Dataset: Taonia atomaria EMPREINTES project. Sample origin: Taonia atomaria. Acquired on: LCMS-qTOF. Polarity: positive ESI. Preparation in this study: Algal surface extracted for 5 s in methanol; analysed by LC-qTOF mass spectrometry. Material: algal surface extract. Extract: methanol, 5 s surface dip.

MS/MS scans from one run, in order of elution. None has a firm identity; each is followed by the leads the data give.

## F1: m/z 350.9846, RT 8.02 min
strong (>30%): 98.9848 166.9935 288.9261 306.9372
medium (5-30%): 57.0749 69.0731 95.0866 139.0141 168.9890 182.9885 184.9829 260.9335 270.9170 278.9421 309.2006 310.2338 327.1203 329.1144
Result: Small ions: 95.0866 C7H11+.

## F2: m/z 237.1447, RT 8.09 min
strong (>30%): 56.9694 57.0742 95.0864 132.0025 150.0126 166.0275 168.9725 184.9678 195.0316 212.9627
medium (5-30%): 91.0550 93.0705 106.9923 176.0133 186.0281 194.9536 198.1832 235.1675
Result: Tentative composition C12H22NaO3+. This spectrum alone may not be enough to confirm it. Some main peaks are unassigned, so the spectrum may be mixed.

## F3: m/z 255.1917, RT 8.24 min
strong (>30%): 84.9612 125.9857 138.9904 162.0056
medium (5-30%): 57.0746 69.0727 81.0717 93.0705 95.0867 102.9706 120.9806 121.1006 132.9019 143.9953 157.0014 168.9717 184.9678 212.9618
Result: Small ions: 95.0867 C7H11+.

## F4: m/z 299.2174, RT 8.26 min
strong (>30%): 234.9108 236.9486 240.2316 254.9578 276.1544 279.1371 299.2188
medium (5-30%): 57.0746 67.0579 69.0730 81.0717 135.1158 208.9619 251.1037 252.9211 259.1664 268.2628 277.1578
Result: No confident match or formula.

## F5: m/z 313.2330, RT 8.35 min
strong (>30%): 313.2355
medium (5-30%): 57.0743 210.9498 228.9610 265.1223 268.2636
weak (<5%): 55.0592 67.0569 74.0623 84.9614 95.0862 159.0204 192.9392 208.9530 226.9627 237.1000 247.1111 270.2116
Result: Small ions: 95.0862 C7H11+.

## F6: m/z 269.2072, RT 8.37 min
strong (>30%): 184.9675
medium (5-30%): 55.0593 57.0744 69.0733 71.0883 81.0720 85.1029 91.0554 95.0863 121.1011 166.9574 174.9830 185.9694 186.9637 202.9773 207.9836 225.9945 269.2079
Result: Small ions: 95.0863 C7H11+.

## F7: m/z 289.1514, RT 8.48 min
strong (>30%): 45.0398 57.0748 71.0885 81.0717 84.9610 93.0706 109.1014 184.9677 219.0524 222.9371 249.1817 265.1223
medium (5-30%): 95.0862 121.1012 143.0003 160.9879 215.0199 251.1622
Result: The ion is C12H27NaO4P+. This ion alone may not settle the call. Some main peaks are unassigned, so the spectrum may be mixed.

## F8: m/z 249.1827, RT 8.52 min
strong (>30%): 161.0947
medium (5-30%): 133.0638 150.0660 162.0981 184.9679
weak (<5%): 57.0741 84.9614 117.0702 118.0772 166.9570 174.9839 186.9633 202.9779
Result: Tentative composition C16H25O2+. A better scan would help confirm this.
